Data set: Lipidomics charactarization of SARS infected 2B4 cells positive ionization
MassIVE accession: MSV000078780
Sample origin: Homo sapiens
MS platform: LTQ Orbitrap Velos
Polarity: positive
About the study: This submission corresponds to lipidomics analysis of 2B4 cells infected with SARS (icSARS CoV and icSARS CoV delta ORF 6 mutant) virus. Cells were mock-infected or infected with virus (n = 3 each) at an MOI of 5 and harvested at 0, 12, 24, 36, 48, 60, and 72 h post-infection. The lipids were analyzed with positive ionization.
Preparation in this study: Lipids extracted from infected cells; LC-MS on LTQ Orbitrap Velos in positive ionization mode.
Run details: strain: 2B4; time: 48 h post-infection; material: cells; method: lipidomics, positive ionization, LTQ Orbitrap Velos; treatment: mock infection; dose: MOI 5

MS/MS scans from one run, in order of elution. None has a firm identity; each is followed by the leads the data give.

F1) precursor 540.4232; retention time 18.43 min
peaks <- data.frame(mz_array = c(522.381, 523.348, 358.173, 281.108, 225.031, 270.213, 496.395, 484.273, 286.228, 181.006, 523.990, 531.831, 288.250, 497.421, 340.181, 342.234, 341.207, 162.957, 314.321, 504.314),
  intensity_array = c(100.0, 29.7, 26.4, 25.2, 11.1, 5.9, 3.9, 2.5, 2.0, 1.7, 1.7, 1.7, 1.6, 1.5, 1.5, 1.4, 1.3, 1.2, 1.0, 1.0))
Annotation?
Best ion formula, uncertain: C31H58NO6+. A better scan would help confirm this. Much of the strong signal is not assigned to this ion.

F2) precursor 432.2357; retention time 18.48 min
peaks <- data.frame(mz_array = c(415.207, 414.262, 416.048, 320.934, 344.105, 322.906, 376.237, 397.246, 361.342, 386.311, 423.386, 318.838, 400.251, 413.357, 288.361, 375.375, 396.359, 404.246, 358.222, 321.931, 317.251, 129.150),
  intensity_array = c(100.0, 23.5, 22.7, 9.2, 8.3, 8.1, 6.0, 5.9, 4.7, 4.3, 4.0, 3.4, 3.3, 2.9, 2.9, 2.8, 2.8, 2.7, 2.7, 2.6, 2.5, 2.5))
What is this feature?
No formula scored well. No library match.

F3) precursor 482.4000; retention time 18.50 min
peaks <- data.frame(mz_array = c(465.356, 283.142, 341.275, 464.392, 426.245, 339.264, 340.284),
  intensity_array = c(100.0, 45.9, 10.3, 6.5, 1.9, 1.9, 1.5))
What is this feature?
Best ion formula, uncertain: C25H56NO7+. A better scan would help confirm this. Much of the strong signal is not assigned to this ion.

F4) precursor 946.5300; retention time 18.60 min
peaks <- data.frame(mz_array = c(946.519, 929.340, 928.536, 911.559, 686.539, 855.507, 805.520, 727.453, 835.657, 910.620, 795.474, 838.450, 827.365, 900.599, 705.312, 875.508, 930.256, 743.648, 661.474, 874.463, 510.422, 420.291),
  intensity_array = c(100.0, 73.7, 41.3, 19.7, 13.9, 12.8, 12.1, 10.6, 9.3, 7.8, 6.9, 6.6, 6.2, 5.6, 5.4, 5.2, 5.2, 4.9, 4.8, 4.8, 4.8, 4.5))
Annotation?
Best ion formula, uncertain: C47H80NO18+. A better scan would help confirm this.

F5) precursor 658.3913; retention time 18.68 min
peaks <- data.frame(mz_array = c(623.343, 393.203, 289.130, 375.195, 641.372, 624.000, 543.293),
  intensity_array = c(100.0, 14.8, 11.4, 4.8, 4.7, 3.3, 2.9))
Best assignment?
Best ion formula, uncertain: C37H56NO9+. A better scan would help confirm this.

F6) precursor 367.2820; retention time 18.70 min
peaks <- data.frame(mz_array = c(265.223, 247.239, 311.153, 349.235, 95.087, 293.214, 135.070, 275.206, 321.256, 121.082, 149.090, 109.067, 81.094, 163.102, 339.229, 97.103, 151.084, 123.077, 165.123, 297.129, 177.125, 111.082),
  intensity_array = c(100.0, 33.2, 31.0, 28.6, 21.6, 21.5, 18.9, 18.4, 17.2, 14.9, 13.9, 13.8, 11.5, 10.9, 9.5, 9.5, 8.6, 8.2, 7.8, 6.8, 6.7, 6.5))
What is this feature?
Best ion formula, uncertain: C22H39O4+. A better scan would help confirm this. Much of the strong signal is not assigned to this ion.

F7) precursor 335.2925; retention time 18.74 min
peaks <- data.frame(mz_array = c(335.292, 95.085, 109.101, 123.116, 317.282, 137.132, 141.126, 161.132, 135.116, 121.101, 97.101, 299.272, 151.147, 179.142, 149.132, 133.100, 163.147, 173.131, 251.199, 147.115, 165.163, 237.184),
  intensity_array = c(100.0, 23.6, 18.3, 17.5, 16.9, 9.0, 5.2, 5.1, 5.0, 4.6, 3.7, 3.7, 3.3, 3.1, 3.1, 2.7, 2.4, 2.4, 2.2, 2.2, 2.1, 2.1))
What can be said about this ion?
Ion C22H39O2+, likely [M+H]+ of C22H38O2; structure open. Likely class: Fatty Acyls. Confidence 0.85.
Assigned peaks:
- m/z 95.085 C7H11+
- m/z 97.101 C7H13+
- m/z 109.101 C8H13+
- m/z 121.101 C9H13+
- m/z 123.116 C9H15+
- m/z 133.100 C10H13+
- m/z 135.116 C10H15+
- m/z 137.132 C10H17+
- m/z 141.126 C9H17O+
- m/z 147.115 C11H15+
- m/z 149.132 C11H17+
- m/z 151.147 C11H19+
- m/z 161.132 C12H17+
- m/z 163.147 C12H19+
- m/z 165.163 C12H21+
- m/z 173.131 C13H17+
- m/z 179.142 C12H19O+
- m/z 237.184 C15H25O2+ (C7H14 lost)
- m/z 251.199 C16H27O2+ (C6H12 lost)
- m/z 299.272 C22H35+ (2 H2O lost)
- m/z 317.282 C22H37O+ (H2O lost)
- m/z 335.292 C22H39O2+ precursor

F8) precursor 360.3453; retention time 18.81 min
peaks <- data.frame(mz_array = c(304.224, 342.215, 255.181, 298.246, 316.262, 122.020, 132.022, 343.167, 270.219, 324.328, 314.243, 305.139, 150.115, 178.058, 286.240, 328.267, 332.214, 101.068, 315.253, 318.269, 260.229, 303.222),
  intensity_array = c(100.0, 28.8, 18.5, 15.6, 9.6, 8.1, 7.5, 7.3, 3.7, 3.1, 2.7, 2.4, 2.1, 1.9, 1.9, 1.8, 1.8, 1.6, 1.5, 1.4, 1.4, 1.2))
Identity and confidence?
Best ion formula, uncertain: C21H46NO3+. Much of the strong signal is not assigned to this ion.
